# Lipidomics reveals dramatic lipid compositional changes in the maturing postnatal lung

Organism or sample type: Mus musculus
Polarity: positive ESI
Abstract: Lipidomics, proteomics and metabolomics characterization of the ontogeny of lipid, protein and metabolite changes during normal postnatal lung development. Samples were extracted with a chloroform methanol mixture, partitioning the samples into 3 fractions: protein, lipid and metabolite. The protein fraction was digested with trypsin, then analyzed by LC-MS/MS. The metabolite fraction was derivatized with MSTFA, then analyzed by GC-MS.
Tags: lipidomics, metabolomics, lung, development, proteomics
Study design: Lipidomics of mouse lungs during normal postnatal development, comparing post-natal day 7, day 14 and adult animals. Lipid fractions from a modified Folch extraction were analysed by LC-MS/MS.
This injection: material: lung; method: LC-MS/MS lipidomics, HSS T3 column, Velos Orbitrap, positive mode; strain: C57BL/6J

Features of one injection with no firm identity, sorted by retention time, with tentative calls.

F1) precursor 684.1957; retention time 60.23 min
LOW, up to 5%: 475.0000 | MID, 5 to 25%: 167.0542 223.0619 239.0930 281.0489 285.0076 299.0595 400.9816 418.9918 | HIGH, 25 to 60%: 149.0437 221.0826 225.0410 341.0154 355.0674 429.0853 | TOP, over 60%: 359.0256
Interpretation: Reads as siloxane background ion. Estimated probability 0.95.

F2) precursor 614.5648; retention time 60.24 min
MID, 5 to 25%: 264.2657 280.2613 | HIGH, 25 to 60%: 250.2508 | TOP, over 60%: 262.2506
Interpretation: A weak lead: Cer 37:0;O4, C37H75NO5, [M+H]+. This scan alone may not settle the call. Estimated probability 0.66.
Annotated peaks: 280.2613 C18H34NO+; 264.2657 C18H34N+; 262.2506 C18H32N+; 250.2508 C17H32N+

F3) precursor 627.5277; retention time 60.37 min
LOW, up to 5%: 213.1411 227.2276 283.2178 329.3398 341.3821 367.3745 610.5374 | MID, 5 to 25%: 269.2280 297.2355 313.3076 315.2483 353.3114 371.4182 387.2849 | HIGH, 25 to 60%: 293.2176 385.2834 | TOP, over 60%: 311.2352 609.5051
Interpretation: The ion is C41H71O4+. This scan alone may not settle the call. Some main peaks are unassigned, so the spectrum may be mixed.

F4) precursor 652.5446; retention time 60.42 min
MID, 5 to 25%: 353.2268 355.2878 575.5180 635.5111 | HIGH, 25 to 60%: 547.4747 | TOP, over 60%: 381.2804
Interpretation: The ion is C39H74NO6+. This scan alone may not settle the call. Some main peaks are unassigned, so the spectrum may be mixed.

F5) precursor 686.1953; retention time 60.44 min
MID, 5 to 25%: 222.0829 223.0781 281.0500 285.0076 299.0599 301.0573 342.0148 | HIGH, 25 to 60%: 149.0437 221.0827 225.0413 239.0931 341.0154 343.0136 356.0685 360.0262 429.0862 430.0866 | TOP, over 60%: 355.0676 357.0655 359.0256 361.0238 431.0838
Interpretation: Fragments with one fitting formula: 149.0437 C5H9O5+.

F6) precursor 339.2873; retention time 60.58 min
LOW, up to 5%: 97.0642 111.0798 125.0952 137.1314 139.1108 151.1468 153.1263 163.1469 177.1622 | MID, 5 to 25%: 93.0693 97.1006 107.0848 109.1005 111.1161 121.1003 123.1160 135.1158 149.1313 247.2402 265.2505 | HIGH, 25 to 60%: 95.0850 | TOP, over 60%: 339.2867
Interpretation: C21H39O3+; most likely C21H40O4 as [M+H-H2O]+. No structure assigned. Estimated probability 0.84.
Annotated peaks: 339.2867 C21H39O3+ (precursor); 265.2505 C18H33O+ (loss of C3H6O2); 247.2402 C18H31+ (loss of C3H8O3); 177.1622 C13H21+; 163.1469 C12H19+; 153.1263 C10H17O+; 151.1468 C11H19+; 149.1313 C11H17+; 139.1108 C9H15O+; 137.1314 C10H17+; 135.1158 C10H15+; 125.0952 C8H13O+; 123.1160 C9H15+; 121.1003 C9H13+; 111.1161 C8H15+; 111.0798 C7H11O+; 109.1005 C8H13+; 107.0848 C8H11+; 97.1006 C7H13+; 97.0642 C6H9O+; 95.0850 C7H11+; 93.0693 C7H9+

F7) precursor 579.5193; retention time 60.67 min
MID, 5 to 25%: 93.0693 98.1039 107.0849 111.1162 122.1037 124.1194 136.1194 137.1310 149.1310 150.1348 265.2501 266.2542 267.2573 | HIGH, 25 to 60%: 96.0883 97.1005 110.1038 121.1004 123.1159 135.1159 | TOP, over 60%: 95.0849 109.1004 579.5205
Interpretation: Candidate ion formulas, none certain: C39H67N2O+, score 0.11. Fragments with one fitting formula: 149.1310 C11H17+, 137.1310 C10H17+, 135.1159 C10H15+, 123.1159 C9H15+, 121.1004 C9H13+, 111.1162 C8H15+, 109.1004 C8H13+, 107.0849 C8H11+, 97.1005 C7H13+, 95.0849 C7H11+, 93.0693 C7H9+.

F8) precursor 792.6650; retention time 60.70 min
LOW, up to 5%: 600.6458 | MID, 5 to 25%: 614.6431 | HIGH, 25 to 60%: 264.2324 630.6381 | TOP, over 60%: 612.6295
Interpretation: The ion is C48H90NO7+. This scan alone may not settle the call.

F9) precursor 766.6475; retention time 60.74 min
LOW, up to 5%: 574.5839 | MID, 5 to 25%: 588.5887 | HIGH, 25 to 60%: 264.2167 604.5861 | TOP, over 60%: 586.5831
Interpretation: The ion is C46H88NO7+. This scan alone may not settle the call.

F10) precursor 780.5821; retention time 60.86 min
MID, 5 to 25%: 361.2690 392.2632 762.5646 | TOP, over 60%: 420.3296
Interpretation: The ion is C45H83NO7P+. This scan alone may not settle the call.

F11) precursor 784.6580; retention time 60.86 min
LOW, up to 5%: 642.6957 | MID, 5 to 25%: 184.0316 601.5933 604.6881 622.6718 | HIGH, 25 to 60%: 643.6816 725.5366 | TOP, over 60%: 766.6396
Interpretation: Tentative composition C46H90NO8+.

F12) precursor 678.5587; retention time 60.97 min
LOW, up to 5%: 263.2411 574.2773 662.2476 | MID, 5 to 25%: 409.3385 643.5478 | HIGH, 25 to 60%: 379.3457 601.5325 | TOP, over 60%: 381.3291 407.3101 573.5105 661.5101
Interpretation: The ion is C41H76NO6+. This scan alone may not settle the call. Some main peaks are unassigned, so the spectrum may be mixed.

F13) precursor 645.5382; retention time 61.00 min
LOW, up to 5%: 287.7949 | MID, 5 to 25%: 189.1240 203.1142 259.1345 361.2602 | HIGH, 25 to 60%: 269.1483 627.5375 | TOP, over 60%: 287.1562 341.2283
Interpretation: The ion is C41H73O5+. This scan alone may not settle the call. Some main peaks are unassigned, so the spectrum may be mixed.

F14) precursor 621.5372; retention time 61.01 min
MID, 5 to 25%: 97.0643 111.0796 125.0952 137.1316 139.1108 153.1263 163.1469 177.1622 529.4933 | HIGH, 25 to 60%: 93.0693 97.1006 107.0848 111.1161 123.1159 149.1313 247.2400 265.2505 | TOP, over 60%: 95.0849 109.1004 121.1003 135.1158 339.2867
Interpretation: Tentative composition C39H73O5+.
Annotated peaks: 529.4933 C36H65O2+ (loss of C3H8O3); 339.2867 C21H39O3+; 265.2505 C18H33O+; 247.2400 C18H31+; 177.1622 C13H21+; 163.1469 C12H19+; 153.1263 C10H17O+; 149.1313 C11H17+; 139.1108 C9H15O+; 137.1316 C10H17+; 135.1158 C10H15+; 125.0952 C8H13O+; 123.1159 C9H15+; 121.1003 C9H13+; 111.1161 C8H15+; 111.0796 C7H11O+; 109.1004 C8H13+; 107.0848 C8H11+; 97.1006 C7H13+; 97.0643 C6H9O+; 95.0849 C7H11+; 93.0693 C7H9+

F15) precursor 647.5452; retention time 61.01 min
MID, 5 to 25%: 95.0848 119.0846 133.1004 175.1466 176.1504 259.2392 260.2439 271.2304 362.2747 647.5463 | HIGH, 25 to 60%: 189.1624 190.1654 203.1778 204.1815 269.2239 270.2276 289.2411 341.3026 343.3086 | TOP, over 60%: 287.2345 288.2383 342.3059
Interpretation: Tentative composition C41H73O5+. The selected precursor is its M+2 isotope peak.

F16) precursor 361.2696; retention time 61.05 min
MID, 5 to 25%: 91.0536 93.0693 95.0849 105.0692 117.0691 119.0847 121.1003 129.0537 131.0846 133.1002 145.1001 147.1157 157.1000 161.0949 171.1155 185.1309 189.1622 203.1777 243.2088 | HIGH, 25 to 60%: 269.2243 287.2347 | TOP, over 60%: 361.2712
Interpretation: Likely the lipid MG 20:4 (C23H38O4, [M+H-H2O]+). Estimated probability 0.82.
Annotated peaks: 361.2712 C23H37O3+ (precursor); 287.2347 C20H31O+ (loss of C3H6O2); 269.2243 C20H29+ (loss of C3H8O3); 243.2088 C18H27+; 203.1777 C15H23+; 189.1622 C14H21+; 185.1309 C14H17+; 171.1155 C13H15+; 161.0949 C11H13O+; 157.1000 C12H13+; 147.1157 C11H15+; 145.1001 C11H13+; 133.1002 C10H13+; 131.0846 C10H11+; 129.0537 C6H9O3+; 121.1003 C9H13+; 119.0847 C9H11+; 117.0691 C9H9+; 105.0692 C8H9+; 95.0849 C7H11+; 93.0693 C7H9+; 91.0536 C7H7+

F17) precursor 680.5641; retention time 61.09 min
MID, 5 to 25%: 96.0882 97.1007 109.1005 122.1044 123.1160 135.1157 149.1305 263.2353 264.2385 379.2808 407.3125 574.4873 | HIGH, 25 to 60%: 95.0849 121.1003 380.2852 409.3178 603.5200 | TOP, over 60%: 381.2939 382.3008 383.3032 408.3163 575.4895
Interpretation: Fragments with one fitting formula: 135.1157 C10H15+, 123.1160 C9H15+, 121.1003 C9H13+, 109.1005 C8H13+, 97.1007 C7H13+, 95.0849 C7H11+.

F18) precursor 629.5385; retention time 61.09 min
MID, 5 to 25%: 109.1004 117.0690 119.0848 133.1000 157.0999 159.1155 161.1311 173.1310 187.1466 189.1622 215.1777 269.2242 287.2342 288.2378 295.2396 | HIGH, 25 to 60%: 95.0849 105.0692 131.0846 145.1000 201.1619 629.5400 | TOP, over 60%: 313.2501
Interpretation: Candidate ion formulas, none certain: C36H73N2O6+, score 0.23. Fragments with one fitting formula: 173.1310 C13H17+, 161.1311 C12H17+, 159.1155 C12H15+, 157.0999 C12H13+, 145.1000 C11H13+, 133.1000 C10H13+, 131.0846 C10H11+, 119.0848 C9H11+, 117.0690 C9H9+, 109.1004 C8H13+, 105.0692 C8H9+, 95.0849 C7H11+.

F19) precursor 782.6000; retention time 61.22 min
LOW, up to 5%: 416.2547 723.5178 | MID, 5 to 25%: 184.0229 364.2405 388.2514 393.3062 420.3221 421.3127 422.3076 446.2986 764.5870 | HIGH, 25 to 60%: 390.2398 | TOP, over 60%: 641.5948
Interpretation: Tentative composition C45H85NO7P+. Class: Glycerophospholipids. Estimated probability 0.58.
Annotated peaks: 764.5870 C45H83NO6P+ (loss of H2O); 641.5948 C40H82O3P+; 446.2986 C23H45NO5P+; 390.2398 C26H32NO2+

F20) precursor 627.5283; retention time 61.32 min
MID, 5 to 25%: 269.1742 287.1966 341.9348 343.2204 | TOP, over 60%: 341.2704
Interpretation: The ion is C41H71O4+. This scan alone may not settle the call.

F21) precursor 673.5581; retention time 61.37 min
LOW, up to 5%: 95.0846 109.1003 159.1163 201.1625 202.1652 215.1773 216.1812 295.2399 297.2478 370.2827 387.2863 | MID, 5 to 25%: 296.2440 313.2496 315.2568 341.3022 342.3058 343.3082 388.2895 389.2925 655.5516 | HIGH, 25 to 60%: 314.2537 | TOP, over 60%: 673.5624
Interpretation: Fragments with one fitting formula: 159.1163 C12H15+, 109.1003 C8H13+, 95.0846 C7H11+.

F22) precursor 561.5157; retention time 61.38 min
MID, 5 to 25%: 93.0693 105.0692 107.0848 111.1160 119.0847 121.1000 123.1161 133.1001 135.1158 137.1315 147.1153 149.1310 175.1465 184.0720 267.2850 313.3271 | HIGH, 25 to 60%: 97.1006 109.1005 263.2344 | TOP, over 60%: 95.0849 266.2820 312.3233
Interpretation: Candidate ion formulas, none certain: C32H69N2O5+, score 0.59. The first would be C32H65NO5 as [M+NH4]+. Under C32H69N2O5+: assigned ions: 312.3233 C20H42NO+, 266.2820 C18H36N+, 263.2344 C18H31O+, 175.1465 C13H19+, 149.1310 C11H17+, 147.1153 C11H15+, 137.1315 C10H17+, 135.1158 C10H15+, 133.1001 C10H13+, 123.1161 C9H15+, 121.1000 C9H13+, 119.0847 C9H11+, 111.1160 C8H15+, 109.1005 C8H13+, 107.0848 C8H11+, 105.0692 C8H9+, 97.1006 C7H13+, 95.0849 C7H11+, 93.0693 C7H9+.
